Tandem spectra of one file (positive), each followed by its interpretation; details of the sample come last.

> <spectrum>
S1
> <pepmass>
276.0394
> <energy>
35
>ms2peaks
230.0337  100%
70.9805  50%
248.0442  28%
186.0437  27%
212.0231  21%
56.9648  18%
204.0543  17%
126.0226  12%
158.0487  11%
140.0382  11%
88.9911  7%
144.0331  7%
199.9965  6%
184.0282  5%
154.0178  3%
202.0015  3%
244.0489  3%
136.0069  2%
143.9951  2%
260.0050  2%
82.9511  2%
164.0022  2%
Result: Mass differences fit CH2O2 to 230.0337. The spectrum may be mixed. Retention 328 s.

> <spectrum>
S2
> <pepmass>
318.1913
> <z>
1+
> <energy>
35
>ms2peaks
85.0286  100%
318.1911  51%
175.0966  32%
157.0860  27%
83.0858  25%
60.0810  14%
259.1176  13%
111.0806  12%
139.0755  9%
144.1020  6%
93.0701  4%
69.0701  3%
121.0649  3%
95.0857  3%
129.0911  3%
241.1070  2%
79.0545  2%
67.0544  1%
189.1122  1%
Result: Tentatively the lipid CAR 8:1;O2 (C15H27NO6, [M+H]+). Retention 329 s.
Peak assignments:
318.1911 = C15H28NO6+ precursor
259.1176 = C12H19O6+ (C3H9N lost)
175.0966 = C8H15O4+
157.0860 = C8H13O3+
144.1020 = C7H14NO2+
139.0755 = C8H11O2+
111.0806 = C7H11O+
93.0701 = C7H9+
85.0286 = C4H5O2+
83.0858 = C6H11+
60.0810 = C3H10N+

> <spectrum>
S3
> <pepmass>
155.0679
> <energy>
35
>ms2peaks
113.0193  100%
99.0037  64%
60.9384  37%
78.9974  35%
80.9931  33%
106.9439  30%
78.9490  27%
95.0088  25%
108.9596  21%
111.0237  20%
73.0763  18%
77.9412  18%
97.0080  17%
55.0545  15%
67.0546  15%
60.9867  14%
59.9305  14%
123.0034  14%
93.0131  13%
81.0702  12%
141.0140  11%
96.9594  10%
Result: Ion formula probably C6H12NaO3+. This spectrum alone may not be enough to confirm it. Much of the strong signal is not assigned to this ion. Retention 329 s.

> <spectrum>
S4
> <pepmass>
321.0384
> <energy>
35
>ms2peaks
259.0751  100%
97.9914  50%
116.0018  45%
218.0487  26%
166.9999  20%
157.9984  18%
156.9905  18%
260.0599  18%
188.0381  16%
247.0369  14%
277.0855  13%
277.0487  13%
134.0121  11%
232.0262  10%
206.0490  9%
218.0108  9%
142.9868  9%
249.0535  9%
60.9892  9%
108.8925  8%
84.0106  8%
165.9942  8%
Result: Mass differences fit CO2 to 277.0487, C2H2O3 to 247.0369. Retention 332 s.

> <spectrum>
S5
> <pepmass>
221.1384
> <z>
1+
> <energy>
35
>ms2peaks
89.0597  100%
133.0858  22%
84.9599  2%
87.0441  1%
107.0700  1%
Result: Tentatively 15-Crown-5, C1COCCOCCOCCOCCO1 (C10H20O5, [M+H]+). Retention 336 s.
Ranked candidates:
15-Crown-5, C1COCCOCCOCCOCCO1 as [M+H]+ (51%)
pentaethylene glycol, OCCOCCOCCOCCOCCO as [M+H-H2O]+ (16%)
1,2,5,8,11-pentaoxacyclopentadecane, C1CCOOCCOCCOCCOC1 as [M+H]+ (6%)
other (27%)
Peak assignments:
133.0858 = C6H13O3+ (C4H8O2 lost)
89.0597 = C4H9O2+

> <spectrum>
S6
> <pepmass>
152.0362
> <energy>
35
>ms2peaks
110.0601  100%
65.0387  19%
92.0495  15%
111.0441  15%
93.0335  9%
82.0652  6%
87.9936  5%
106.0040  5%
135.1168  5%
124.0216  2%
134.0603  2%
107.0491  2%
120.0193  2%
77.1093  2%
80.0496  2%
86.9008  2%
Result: Small ions: 92.0495 C6H6N+, 65.0387 C5H5+. The spectrum may be mixed. Retention 337 s.

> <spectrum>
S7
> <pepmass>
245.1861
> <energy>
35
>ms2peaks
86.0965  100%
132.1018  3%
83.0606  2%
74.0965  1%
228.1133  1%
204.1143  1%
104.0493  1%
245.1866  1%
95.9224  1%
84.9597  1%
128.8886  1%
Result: Tentatively H-Leu-Ile-OH, CCC(C)C(NC(=O)C(N)CC(C)C)C(=O)O or a related isomer (C12H24N2O3, [M+H]+). Class: Carboxylic acids and derivatives. Retention 342 s.
Ranked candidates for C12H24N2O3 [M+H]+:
Isoleucylisoleucine, CCC(C)C(N)C(=O)NC(C(=O)O)C(C)CC (6%)
Leucylleucine, CC(C)CC(N)C(=O)NC(CC(C)C)C(=O)O (5%)
H-Leu-Ile-OH, CCC(C)C(NC(=O)C(N)CC(C)C)C(=O)O (5%)
H-Ile-Leu-OH, CCC(C)C(N)C(=O)NC(CC(C)C)C(=O)O (4%)
other (80%)
Peak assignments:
245.1866 = C12H25N2O3+ precursor
86.0965 = C5H12N+

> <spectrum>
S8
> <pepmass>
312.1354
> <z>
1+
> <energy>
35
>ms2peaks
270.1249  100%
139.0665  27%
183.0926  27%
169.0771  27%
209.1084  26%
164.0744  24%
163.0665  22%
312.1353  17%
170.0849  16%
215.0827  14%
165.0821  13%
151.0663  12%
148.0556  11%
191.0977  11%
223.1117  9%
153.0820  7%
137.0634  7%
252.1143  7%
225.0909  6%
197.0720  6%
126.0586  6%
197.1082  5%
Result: [M+H]+ of C14H18FN3O4, probably CC(=O)NCC1CN(c2ccc(NCCO)c(F)c2)C(=O)O1. Retention 347 s.
Ranked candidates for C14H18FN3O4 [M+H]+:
CC(=O)NCC1CN(c2ccc(NCCO)c(F)c2)C(=O)O1 (75%)
other (25%)
Peak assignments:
312.1353 = C14H19FN3O4+ precursor
270.1249 = C12H17FN3O3+ (C2H2O lost)
252.1143 = C12H15FN3O2+ (C2H4O2 lost)
215.0827 = C9H12FN2O3+ (C5H7NO lost)
209.1084 = C11H14FN2O+
191.0977 = C11H12FN2+
183.0926 = C9H12FN2O+
170.0849 = C8H11FN2O+•
165.0821 = C9H10FN2+
164.0744 = C9H9FN2+•
163.0665 = C9H8FN2+
153.0820 = C8H10FN2+
151.0663 = C8H8FN2+
148.0556 = C9H7FN+
139.0665 = C7H8FN2+

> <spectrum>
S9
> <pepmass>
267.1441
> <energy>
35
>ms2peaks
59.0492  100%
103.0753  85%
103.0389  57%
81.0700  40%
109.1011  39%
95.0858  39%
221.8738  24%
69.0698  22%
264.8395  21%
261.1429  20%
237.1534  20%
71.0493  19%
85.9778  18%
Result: Likely formula C11H22O7 ([M+H]+, ion C11H23O7+). Retention 355 s.
Peak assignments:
109.1011 = C8H13+
103.0753 = C5H11O2+
103.0389 = C4H7O3+
95.0858 = C7H11+
81.0700 = C6H9+
71.0493 = C4H7O+
69.0698 = C5H9+
59.0492 = C3H7O+

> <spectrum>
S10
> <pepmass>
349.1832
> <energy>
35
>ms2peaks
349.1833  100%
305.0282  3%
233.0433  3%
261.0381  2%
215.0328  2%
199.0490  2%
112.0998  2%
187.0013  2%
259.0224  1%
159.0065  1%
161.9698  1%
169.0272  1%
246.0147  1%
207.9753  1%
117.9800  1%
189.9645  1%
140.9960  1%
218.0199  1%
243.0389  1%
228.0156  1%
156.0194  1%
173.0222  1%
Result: Ion formula probably C14H30NaO8+. This ion alone may not settle the call. Retention 359 s.

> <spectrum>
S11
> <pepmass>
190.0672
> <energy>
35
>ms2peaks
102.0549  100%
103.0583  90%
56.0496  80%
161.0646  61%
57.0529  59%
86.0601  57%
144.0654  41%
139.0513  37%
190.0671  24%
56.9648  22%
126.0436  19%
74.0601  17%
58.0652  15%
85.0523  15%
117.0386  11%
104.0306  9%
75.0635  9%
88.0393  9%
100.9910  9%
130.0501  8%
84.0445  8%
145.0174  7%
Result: Small ions: 74.0601 C3H8NO+, 58.0652 C3H8N+. The spectrum may be mixed. Retention 361 s.

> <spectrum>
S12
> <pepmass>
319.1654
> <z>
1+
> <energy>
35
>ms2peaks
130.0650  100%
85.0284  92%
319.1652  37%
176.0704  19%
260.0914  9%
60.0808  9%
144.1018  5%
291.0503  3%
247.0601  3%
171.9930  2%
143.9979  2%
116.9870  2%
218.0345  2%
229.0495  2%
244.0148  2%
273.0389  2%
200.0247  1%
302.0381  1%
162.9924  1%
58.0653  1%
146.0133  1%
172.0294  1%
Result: [M+H]+ of C17H22N2O4, probably C[N+](C)(C)CC(CC(=O)[O-])OC(=O)Cc1c[nH]c2ccccc12. Retention 362 s.
Ranked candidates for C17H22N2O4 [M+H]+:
C[N+](C)(C)CC(CC(=O)[O-])OC(=O)Cc1c[nH]c2ccccc12 (71%)
other (29%)
Peak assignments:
319.1652 = C17H23N2O4+ precursor
260.0914 = C14H14NO4+ (C3H9N lost)
176.0704 = C10H10NO2+
144.1018 = C7H14NO2+
130.0650 = C9H8N+ indolylmethyl (quinolinium)
85.0284 = C4H5O2+ acylcarnitine marker
60.0808 = C3H10N+ protonated trimethylamine

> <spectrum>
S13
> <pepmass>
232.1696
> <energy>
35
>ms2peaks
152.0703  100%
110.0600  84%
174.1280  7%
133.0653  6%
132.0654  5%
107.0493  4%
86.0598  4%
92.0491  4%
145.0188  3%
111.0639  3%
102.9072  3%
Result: The ion is C15H22NO+. This ion alone may not settle the call. Much of the strong signal is not assigned to this ion. The spectrum may be mixed. Retention 366 s.

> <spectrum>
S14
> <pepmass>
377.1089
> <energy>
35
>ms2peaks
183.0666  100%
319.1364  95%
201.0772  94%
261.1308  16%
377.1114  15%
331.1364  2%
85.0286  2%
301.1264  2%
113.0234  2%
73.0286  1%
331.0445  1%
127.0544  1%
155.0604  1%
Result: Likely formula C16H16N4O7 ([M+H]+, ion C16H17N4O7+). A better scan would help confirm this. The spectrum may be mixed. Retention 370 s.
Ranked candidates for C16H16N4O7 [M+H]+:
O=C(O)C1OC(OCc2nnc3c4ccccc4cnn23)C(O)C(O)C1O (in silico) (15%)
other (85%)
Peak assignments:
377.1114 = C16H17N4O7+ precursor
201.0772 = C10H9N4O+
183.0666 = C10H7N4+

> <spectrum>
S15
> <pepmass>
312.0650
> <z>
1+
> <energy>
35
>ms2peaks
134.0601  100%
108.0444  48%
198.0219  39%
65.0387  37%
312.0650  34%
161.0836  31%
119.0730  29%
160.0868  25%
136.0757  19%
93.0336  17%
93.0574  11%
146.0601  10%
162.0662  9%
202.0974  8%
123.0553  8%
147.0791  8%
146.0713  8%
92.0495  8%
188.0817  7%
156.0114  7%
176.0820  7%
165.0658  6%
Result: Tentatively N4-acetyl-5-hydroxysulfamethoxazole*, CC(=O)Nc1ccc(S(=O)(=O)Nc2cc(CO)on2)cc1 (C12H13N3O5S, [M+H]+). Retention 370 s.
Ranked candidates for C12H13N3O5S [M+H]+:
N4-acetyl-5-hydroxysulfamethoxazole*, CC(=O)Nc1ccc(S(=O)(=O)Nc2cc(CO)on2)cc1 (63%)
other (37%)
Peak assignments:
312.0650 = C12H14N3O5S+ precursor
202.0974 = C11H12N3O+
198.0219 = C8H8NO3S+
188.0817 = C10H10N3O+
176.0820 = C9H10N3O+
165.0658 = C8H9N2O2+
162.0662 = C8H8N3O+
161.0836 = C10H11NO+•
160.0868 = C9H10N3+
156.0114 = C6H6NO2S+
146.0713 = C8H8N3+
146.0601 = C9H8NO+
136.0757 = C8H10NO+
134.0601 = C8H8NO+
123.0553 = C6H7N2O+
119.0730 = C8H9N+•
108.0444 = C6H6NO+
93.0574 = C6H7N+•
93.0336 = C6H5O+
92.0495 = C6H6N+
65.0387 = C5H5+

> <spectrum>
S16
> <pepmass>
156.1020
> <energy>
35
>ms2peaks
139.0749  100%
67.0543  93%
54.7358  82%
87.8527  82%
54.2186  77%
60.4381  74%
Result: The ion is C8H14NO2+. A better scan would help confirm this. Retention 371 s.

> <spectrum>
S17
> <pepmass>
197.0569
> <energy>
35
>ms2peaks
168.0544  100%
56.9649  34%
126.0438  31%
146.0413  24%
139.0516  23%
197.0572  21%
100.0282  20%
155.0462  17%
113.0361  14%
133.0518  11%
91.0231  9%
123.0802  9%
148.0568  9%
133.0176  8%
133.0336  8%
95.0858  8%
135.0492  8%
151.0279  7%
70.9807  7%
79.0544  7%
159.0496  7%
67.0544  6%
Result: Mass differences fit C2H2O to 155.0462. Small ions: 79.0544 C6H7+, 67.0544 C5H7+. Retention 372 s.

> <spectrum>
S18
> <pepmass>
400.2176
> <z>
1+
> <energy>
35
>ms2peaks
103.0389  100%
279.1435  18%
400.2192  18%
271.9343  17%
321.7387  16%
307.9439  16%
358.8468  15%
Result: Small ions: 103.0389 C4H7O3+. Ranked ion formulas (unconfirmed): C16H34NO10+ (score 0.42, explains 47%). Retention 372 s.

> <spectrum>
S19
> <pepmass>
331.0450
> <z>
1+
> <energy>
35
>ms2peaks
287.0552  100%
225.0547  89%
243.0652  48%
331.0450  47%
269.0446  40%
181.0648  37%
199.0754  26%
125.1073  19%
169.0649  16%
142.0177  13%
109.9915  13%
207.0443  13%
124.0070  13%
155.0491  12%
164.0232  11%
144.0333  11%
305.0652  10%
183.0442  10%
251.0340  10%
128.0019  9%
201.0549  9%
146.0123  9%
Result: Likely calcium adduct ion: CaC10H15N2O8+. Retention 380 s.

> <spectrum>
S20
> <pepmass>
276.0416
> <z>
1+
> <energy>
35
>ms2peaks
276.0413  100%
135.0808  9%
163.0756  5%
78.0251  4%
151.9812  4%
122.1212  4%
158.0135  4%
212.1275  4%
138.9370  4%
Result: The ion is C10H11N3NaO3S+. This ion alone may not settle the call. Retention 386 s.

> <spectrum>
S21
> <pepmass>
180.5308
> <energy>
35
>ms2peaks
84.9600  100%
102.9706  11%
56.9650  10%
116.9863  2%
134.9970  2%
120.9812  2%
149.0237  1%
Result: Likely inorganic or metal-containing ion. Retention 387 s.

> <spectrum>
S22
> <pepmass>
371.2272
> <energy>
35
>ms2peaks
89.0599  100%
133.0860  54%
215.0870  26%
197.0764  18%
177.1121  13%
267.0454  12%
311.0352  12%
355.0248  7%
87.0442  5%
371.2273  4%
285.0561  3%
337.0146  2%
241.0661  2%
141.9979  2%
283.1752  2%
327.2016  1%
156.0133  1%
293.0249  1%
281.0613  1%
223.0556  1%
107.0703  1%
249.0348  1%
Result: [M+H]+ of C16H34O9, probably Octaethylene glycol, OCCOCCOCCOCCOCCOCCOCCOCCO. Class: Organooxygen compounds. This ion alone may not settle the call. Retention 388 s.
Peak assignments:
371.2273 = C16H35O9+ precursor
177.1121 = C8H17O4+
133.0860 = C6H13O3+
89.0599 = C4H9O2+
87.0442 = C4H7O2+

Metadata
Instrument: Thermo Orbitrap ID-X tribrid
Study design: Plasma metabolomics of adult COVID-19 patients to find metabolite changes linked to disease severity (non-severe outpatients versus severe hospitalized patients).
Sample metadata: run type: pooled QC; chromatography: Reversed phase; Thermo Accucore C18 (100 2.1mm, 2.6um); material: Blood (plasma)
Project: Metabolomics of COVID patients
